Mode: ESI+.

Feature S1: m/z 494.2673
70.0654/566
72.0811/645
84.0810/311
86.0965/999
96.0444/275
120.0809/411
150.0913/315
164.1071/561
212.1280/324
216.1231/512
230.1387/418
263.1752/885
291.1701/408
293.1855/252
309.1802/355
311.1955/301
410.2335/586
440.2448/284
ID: By mass alone: 86.0965 C5H12N+, 84.0810 C5H10N+, 72.0811 C4H10N+, 70.0654 C4H8N+. Ranked ion formulas (unconfirmed): C26H41NO6P+ 0.13. Eluted at 0.9 min.

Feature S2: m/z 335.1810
72.0811/83 "C4H10N+"
86.0965/124 "C5H12N+"
122.0600/350 "C7H8NO+"
124.0757/166 "C7H10NO+"
132.1019/101 "C6H14NO2+"
140.0706/88 "C7H10NO2+"
158.0812/205 "C7H12NO3+"
159.1129/224 "C7H15N2O2+"
164.1071/49 "C10H14NO+"
187.1076/52 "C8H15N2O3+"
203.1391/77 "C9H19N2O3+"
213.1232/83 "C10H17N2O3+"
235.1440/220 "C13H19N2O2+"
253.1543/54 "C13H21N2O3+ loss of CH6O4"
281.1491/999 "C14H21N2O4+ loss of 3 H2O"
282.1523/177
299.1594/60 "C14H23N2O5+ loss of 2 H2O"
317.1701/71 "C14H25N2O6+ loss of H2O"
ID: C14H27N2O7+; most likely C14H26N2O7 as [M+H]+. No structure assigned. Eluted at 0.9 min.

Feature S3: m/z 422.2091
70.0654/365 "C4H8N+"
72.0811/461 "C4H10N+"
84.0809/467 "C5H10N+"
86.0966/805 "C5H12N+"
104.0529/304
120.0807/596
129.1022/741
130.0499/282 "C5H8NO3+"
132.1020/325 "C6H14NO2+"
136.0758/395 "C8H10NO+"
147.0765/409 "C5H11N2O3+"
207.0766/296 "C10H11N2O3+"
209.0920/590 "C10H13N2O3+"
237.0869/384
243.1337/421 "C11H19N2O4+"
321.1442/280 "C16H21N2O5+"
339.1549/999 "C16H23N2O6+ loss of CH9NO3"
368.1822/292 "C17H26N3O6+ loss of 3 H2O"
ID: Tentative composition C17H32N3O9+. This spectrum alone may not be enough to confirm it. Eluted at 0.9 min.

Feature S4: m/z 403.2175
60.0448/125 "C2H6NO+"
70.0654/192 "C4H8N+"
72.0810/974 "C4H10N+"
74.0603/97 "C3H8NO+"
84.0444/100 "C4H6NO+"
86.0965/999 "C5H12N+"
102.0549/134 "C4H8NO2+"
105.0658/93 "C3H9N2O2+"
157.1336/197 "C8H17N2O+"
173.0921/229 "C7H13N2O3+"
187.1076/304 "C8H15N2O3+"
189.1233/214 "C8H17N2O3+"
201.0869/376 "C8H13N2O4+"
203.1027/98 "C8H15N2O4+"
203.1389/187 "C9H19N2O3+"
215.1029/187 "C9H15N2O4+"
215.1384/109 "C10H19N2O3+"
216.0974/109 "C8H14N3O4+"
ID: C17H31N4O7+; most likely C17H30N4O7 as [M+H]+. No structure assigned. Eluted at 0.9 min.

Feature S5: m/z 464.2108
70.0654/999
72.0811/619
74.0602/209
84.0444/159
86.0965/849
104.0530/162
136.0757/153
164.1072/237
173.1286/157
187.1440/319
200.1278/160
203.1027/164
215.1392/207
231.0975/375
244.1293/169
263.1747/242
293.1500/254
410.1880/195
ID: By mass alone: 86.0965 C5H12N+, 84.0444 C4H6NO+, 74.0602 C3H8NO+, 72.0811 C4H10N+, 70.0654 C4H8N+. Eluted at 0.9 min.

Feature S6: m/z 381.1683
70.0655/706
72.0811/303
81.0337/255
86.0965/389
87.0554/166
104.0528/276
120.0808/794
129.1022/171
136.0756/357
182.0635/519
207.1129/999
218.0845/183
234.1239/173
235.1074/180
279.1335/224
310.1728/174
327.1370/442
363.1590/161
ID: Mass differences fit H2O to 363.1590, 3 H2O to 327.1370. By mass alone: 87.0554 C3H7N2O+, 86.0965 C5H12N+, 72.0811 C4H10N+, 70.0655 C4H8N+. Ranked ion formulas (unconfirmed): C15H29N2O7S+ 0.44. Eluted at 0.9 min.

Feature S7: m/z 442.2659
70.0654/829 "C4H8N+"
72.0811/129 "C4H10N+"
81.0337/56 "C5H5O+"
84.0809/79 "C5H10N+"
86.0965/242 "C5H12N+"
96.0444/62 "C5H6NO+"
104.0529/84
110.0712/62 "C5H8N3+"
129.1023/125
133.0608/80 "C4H9N2O3+"
136.0759/82 "C8H10NO+"
140.0680/59
185.1649/94 "C10H21N2O+"
213.0869/131 "C9H13N2O4+"
215.1391/227 "C10H19N2O3+"
230.1136/999 "C9H16N3O4+"
231.1172/117
245.1130/233 "C10H17N2O5+"
ID: C20H36N5O6+; most likely C20H35N5O6 as [M+H]+. No structure assigned. This scan alone may not settle the call. Eluted at 0.9 min.

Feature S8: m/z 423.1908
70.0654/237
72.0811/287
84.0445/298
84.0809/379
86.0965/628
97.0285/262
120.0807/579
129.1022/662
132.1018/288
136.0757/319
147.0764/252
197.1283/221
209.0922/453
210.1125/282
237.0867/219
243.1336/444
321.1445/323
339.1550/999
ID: By mass alone: 86.0965 C5H12N+, 84.0809 C5H10N+, 84.0445 C4H6NO+, 72.0811 C4H10N+, 70.0654 C4H8N+. Eluted at 0.9 min.

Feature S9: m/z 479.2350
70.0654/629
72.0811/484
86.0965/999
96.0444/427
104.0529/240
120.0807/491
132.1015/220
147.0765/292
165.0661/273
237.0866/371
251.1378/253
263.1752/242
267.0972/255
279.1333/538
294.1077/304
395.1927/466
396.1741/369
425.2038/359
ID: Mass differences fit 3 H2O to 425.2038. By mass alone: 86.0965 C5H12N+, 72.0811 C4H10N+, 70.0654 C4H8N+. Eluted at 0.9 min.

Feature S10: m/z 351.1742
70.0655/765 "C4H8N+"
72.0811/149 "C4H10N+"
84.0445/123 "C4H6NO+"
84.0810/93 "C5H10N+"
86.0965/574 "C5H12N+"
120.0808/999
136.0757/436 "C8H10NO+"
141.1022/257 "C7H13N2O+"
148.0604/95 "C5H10NO4+"
169.0973/176 "C8H13N2O2+"
177.1023/92 "C10H13N2O+"
191.1178/290 "C11H15N2O+"
231.1133/92 "C13H15N2O2+"
249.1596/165
251.1386/120 "C13H19N2O3+"
267.1338/107 "C13H19N2O4+ loss of CH8O4"
279.1335/196 "C14H19N2O4+ loss of H8O4"
297.1439/448 "C14H21N2O5+ loss of 3 H2O"
ID: Tentative composition C14H27N2O8+. Eluted at 0.9 min.

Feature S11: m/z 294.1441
70.0654/92 "C4H8N+"
83.0605/617 "C4H7N2+"
84.0445/445 "C4H6NO+"
86.0965/115 "C5H12N+"
101.0709/135 "C4H9N2O+"
120.0807/999
121.0841/85
166.0862/744 "C9H12NO2+"
167.0901/78
186.0912/69 "C12H12NO+"
191.1177/112 "C11H15N2O+"
230.1285/118 "C13H16N3O+ loss of CH2O2 + H2O"
231.1127/483 "C13H15N2O2+ loss of CH5NO2"
232.1163/72
276.1337/917 "C14H18N3O3+ loss of H2O"
277.1136/316
277.1403/86
278.1209/72
ID: Tentatively Gln-Phe, NC(=O)CCC(N)C(=O)NC(Cc1ccccc1)C(=O)O or a related isomer (C14H19N3O4, [M+H]+). Class: Carboxylic acids and derivatives. Eluted at 0.9 min.
Chance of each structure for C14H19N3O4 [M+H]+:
- Gln-Phe, NC(=O)CCC(N)C(=O)NC(Cc1ccccc1)C(=O)O: 0.68
- not listed: 0.32

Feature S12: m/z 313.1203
56.0500/55 "C3H6N+"
70.0654/140 "C4H8N+"
72.0811/46 "C4H10N+"
86.0965/86 "C5H12N+"
91.0543/31
104.0528/124 "C4H10NS+"
110.0713/30
116.0707/32
119.0491/49 "C8H7O+"
136.0757/999 "C8H10NO+"
137.0791/83
147.0440/28
150.0583/80 "C5H12NO2S+"
169.1335/55 "C9H17N2O+"
197.1282/31
199.0687/60
215.1391/52 "C10H19N2O3+ loss of C4H2OS"
313.1222/36 "precursor"
ID: Likely Methionyl-tyrosine, CSCCC(N)C(=O)NC(Cc1ccc(O)cc1)C(=O)O or a close isomer (C14H20N2O4S, [M+H]+). Class: Carboxylic acids and derivatives. Eluted at 0.9 min.
Chance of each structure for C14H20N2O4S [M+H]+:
- Methionyl-tyrosine, CSCCC(N)C(=O)NC(Cc1ccc(O)cc1)C(=O)O: 0.71
- Tyr-Met, CSCCC(NC(=O)C(N)Cc1ccc(O)cc1)C(=O)O: 0.03
- not listed: 0.26

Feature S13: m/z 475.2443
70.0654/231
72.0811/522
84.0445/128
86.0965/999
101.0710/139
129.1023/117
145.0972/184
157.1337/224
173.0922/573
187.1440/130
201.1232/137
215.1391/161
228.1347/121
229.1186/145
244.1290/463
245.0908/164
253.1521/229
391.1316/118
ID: By mass alone: 101.0710 C4H9N2O+, 86.0965 C5H12N+, 84.0445 C4H6NO+, 72.0811 C4H10N+, 70.0654 C4H8N+. Eluted at 0.9 min.

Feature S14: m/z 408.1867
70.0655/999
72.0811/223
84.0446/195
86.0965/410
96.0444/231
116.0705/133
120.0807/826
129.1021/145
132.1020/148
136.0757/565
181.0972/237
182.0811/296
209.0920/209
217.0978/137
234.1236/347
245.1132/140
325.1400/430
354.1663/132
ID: By mass alone: 116.0705 C5H10NO2+, 86.0965 C5H12N+, 84.0446 C4H6NO+, 72.0811 C4H10N+, 70.0655 C4H8N+. Eluted at 0.9 min.

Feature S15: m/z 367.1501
60.0449/155 "C2H6NO+"
72.0811/239 "C4H10N+"
86.0965/249 "C5H12N+"
110.0713/999
120.0808/673
144.0808/198 "C10H10N+"
146.0601/230 "C9H8NO+"
156.0809/192 "C11H10N+"
164.1184/199
188.0706/511 "C11H10NO2+"
191.1178/295 "C11H15N2O+"
202.0856/144 "C12H12NO2+"
209.1397/649
229.0973/542 "C13H13N2O2+"
237.1347/507
268.1263/368
332.1114/225 "C17H18NO6+ loss of H2O + NH3"
349.1402/279 "C17H21N2O6+ loss of H2O"
ID: C17H23N2O7+; most likely C17H22N2O7 as [M+H]+. No structure assigned. This scan alone may not settle the call. Eluted at 0.9 min.
Chance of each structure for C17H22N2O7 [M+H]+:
- 1-beta-D-Glucopyranosyl-L-tryptophan, NC(Cc1cn(C2OC(CO)C(O)C(O)C2O)c2ccccc12)C(=O)O: 0.08
- Tryptophan 2-C-mannoside, NC(Cc1c(C2OC(CO)C(O)C(O)C2O)[nH]c2ccccc12)C(=O)O: 0.05
- not listed: 0.87

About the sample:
Organism: Mus musculus
MS platform: Q Exactive
This injection: material: feces; strain: C57BL/6N; method: C18 UHPLC, Q Exactive, positive mode
Project: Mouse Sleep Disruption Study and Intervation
